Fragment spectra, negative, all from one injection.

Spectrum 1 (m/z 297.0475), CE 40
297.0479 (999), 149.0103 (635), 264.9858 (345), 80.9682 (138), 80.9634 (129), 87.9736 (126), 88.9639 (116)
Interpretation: Likely inorganic or metal-containing ion. Confidence 0.65. It comes off at 24 s.

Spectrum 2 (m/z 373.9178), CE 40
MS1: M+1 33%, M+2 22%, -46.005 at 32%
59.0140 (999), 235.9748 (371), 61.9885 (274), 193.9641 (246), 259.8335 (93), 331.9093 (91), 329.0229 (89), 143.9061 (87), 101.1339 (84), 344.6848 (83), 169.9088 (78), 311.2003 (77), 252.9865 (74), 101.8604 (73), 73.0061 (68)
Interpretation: No formula scored well. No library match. It comes off at 35 s.

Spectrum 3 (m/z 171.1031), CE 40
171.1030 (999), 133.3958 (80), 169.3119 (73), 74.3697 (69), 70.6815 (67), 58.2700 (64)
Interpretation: The ion is C9H15O3-. This scan alone may not settle the call. The spectrum may be mixed. It comes off at 37 s.

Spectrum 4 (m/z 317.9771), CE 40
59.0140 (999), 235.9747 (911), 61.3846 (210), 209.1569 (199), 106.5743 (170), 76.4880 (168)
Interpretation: Likely salt cluster ion: C6H11NO8PNaK-. Confidence 0.89. It comes off at 51 s.

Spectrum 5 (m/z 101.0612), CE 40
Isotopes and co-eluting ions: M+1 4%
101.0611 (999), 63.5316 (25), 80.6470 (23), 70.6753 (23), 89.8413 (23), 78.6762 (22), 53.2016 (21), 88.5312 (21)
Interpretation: Best ion formula, uncertain: C5H9O2-. This scan alone may not settle the call. It comes off at 58 s.

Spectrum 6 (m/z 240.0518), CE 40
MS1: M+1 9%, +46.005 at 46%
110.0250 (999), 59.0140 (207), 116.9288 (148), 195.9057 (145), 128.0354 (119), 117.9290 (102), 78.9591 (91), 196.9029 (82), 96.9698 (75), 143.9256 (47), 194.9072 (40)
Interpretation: Tentative formulas, best first: C10H10NO6-, score 0.93. If right, neutral C10H11NO6, [M-H]-. Under C10H10NO6-: fragment formulas: 128.0354 C5H6NO3-, 110.0250 C5H4NO2-, 59.0140 C2H3O2-. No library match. It comes off at 63 s.

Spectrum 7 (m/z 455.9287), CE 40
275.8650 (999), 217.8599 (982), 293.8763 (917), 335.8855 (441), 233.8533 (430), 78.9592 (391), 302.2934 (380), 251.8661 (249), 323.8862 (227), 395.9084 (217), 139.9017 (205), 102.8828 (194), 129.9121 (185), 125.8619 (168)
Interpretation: Mass differences fit C2H4O2 to 395.9084, C5H8O4 to 323.8862, C6H10O5 to 293.8763, C6H12O6 to 275.8650. No formula scored well. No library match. It comes off at 64 s.

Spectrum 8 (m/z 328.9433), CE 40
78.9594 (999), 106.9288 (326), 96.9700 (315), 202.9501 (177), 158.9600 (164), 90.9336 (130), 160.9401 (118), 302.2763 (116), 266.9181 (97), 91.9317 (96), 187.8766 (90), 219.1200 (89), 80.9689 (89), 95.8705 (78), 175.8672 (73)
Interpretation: Likely inorganic or metal-containing ion. Confidence 0.80. It comes off at 66 s.

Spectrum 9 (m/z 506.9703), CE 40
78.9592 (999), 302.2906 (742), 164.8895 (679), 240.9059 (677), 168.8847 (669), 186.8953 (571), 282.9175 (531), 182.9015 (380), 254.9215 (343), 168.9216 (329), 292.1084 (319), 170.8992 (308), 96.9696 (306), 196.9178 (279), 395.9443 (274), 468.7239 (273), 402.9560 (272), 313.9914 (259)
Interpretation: Likely inorganic or metal-containing ion. Confidence 0.65. It comes off at 68 s.

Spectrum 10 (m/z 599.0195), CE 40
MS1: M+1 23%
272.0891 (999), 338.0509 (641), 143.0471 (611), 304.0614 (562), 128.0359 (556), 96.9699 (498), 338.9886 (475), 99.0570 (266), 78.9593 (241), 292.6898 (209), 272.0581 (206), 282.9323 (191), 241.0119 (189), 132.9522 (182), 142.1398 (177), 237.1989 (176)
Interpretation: No formula scored well. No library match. It comes off at 68 s.

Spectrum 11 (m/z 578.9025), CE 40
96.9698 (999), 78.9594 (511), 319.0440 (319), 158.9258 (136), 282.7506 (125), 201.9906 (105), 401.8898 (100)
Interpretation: Best ion formula, uncertain: C13H23Cl6O8P2-. Confidence 0.71. The spectrum may be mixed. It comes off at 69 s.

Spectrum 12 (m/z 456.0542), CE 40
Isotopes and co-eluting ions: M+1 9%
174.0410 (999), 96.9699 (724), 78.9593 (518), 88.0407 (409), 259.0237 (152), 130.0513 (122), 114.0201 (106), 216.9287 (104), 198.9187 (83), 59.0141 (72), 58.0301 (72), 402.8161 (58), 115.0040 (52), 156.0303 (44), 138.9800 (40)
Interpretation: Best ion formula, uncertain: C12H20NNaO14P-. This ion alone may not settle the call. Confidence 0.81. It comes off at 69 s.
Assigned peaks: 58.0301 C2H4NO-; 59.0141 C2H3O2-; 78.9593 O3P-; 88.0407 C3H6NO2-; 96.9699 H2O4P-; 114.0201 C4H4NO3-; 115.0040 C4H3O4-; 130.0513 C5H8NO3-; 138.9800 C2H4O5P-; 156.0303 C6H6NO4-; 174.0410 C6H8NO5-

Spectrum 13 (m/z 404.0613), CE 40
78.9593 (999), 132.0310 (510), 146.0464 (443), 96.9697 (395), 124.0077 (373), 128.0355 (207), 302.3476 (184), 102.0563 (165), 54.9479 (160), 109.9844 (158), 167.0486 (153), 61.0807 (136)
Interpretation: No formula scored well. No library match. The spectrum may be mixed. It comes off at 70 s.

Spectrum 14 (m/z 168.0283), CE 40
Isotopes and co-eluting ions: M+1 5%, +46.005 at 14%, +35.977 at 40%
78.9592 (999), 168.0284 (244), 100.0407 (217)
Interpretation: The ion is C5H7NNaO4-. This ion alone may not settle the call. Much of the strong signal is not assigned to this ion. It comes off at 71 s.

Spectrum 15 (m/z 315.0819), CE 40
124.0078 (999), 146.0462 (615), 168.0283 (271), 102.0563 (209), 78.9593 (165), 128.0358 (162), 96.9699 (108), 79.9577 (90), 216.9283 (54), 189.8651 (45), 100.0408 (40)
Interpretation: No formula scored well. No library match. The spectrum may be mixed. It comes off at 72 s.

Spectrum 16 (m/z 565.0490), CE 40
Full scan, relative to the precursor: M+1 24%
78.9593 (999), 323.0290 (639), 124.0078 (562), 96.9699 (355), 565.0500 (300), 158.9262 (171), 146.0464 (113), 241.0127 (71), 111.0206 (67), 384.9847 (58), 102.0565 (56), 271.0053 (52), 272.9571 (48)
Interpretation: Likely Uridine diphosphate glucose, O=c1nc(O)ccn1C1OC(COP(=O)(O)OP(=O)(O)OC2OC(CO)C(O)C(O)C2O)C(O)C1O or a close isomer (C15H24N2O17P2, [M-H]-). Confidence 0.85. It comes off at 72 s.
Candidates for C15H24N2O17P2 [M-H]-, with the chance of each: 85% Uridine diphosphate glucose, O=c1nc(O)ccn1C1OC(COP(=O)(O)OP(=O)(O)OC2OC(CO)C(O)C(O)C2O)C(O)C1O; 15% other
Assigned peaks: 78.9593 O3P-; 96.9699 H2O4P-; 102.0565 C4H8NO2-; 111.0206 C4H3N2O2-; 146.0464 C5H8NO4-; 241.0127 C6H10O8P-; 323.0290 C9H12N2O9P-; 384.9847 C9H11N2O11P2-; 565.0500 precursor

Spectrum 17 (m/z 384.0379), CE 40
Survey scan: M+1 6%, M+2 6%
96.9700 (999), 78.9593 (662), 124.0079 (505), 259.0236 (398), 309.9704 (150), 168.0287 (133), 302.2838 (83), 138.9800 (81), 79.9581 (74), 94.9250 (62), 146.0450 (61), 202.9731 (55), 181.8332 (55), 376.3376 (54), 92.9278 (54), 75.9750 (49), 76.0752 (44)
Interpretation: Tentative formulas, best first: C8H19NO12PS-, score 0.11. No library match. It comes off at 72 s.

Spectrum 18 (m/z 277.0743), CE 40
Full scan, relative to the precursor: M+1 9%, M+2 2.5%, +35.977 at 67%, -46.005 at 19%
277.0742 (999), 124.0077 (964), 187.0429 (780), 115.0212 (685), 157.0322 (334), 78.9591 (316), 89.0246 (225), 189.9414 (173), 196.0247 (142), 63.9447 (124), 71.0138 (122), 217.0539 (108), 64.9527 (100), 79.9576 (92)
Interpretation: Mass differences fit C2H4O2 to 217.0539, C6H10O5 to 115.0212. No formula scored well. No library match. It comes off at 76 s.

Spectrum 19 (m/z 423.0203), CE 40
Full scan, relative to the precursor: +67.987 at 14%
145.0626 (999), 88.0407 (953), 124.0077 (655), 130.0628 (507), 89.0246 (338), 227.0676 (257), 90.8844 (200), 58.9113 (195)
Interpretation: Tentative formulas, best first: C11H12N4O12P-, score 0.28. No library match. It comes off at 78 s.

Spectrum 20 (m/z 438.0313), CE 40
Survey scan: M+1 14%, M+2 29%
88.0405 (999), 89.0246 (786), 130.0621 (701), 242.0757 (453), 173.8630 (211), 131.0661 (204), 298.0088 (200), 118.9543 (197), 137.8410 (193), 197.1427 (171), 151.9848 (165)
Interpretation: No formula scored well. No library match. It comes off at 79 s.

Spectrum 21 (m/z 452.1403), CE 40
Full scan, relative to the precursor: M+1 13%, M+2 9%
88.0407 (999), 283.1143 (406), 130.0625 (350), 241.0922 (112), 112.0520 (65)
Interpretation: No formula scored well. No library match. It comes off at 80 s.

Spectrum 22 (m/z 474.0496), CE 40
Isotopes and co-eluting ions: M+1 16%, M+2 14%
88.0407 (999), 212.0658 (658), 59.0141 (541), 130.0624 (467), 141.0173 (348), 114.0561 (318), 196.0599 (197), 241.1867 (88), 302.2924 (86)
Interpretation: No formula scored well. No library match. It comes off at 82 s.

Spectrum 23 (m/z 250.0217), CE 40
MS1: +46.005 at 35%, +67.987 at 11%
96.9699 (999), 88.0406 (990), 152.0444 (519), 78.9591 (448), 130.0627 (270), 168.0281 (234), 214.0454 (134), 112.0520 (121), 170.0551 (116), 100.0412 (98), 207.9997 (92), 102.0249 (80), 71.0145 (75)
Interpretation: Mass differences fit HCl to 214.0454, HPO3 to 170.0551, H3PO4 to 152.0444. No formula scored well. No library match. It comes off at 82 s.

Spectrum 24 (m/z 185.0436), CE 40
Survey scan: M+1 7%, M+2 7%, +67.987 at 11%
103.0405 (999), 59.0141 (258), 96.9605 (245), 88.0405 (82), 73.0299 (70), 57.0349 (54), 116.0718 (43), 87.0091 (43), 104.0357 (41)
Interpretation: No formula scored well. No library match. It comes off at 83 s.

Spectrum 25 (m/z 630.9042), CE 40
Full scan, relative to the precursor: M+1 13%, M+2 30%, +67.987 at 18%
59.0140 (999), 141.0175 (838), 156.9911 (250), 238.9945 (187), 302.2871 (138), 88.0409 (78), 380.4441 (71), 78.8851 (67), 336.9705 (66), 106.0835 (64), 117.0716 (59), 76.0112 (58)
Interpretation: No formula scored well. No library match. It comes off at 83 s.

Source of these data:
Species: Mus musculus
Acquired on: Thermo Q Exactive HF hybrid Orbitrap
Preparation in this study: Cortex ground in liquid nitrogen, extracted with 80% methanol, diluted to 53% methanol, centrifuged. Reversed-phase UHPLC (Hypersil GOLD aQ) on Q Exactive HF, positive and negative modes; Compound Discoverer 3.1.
Sample metadata: strain: C57 (wild-type control for Shank3b); genotype: wild type; material: anterior cingulate cortex; chromatography: Reversed phase; Thermo Hypersil GOLD aQ (100 x 2.1mm,1.9um); treatment: WT
Data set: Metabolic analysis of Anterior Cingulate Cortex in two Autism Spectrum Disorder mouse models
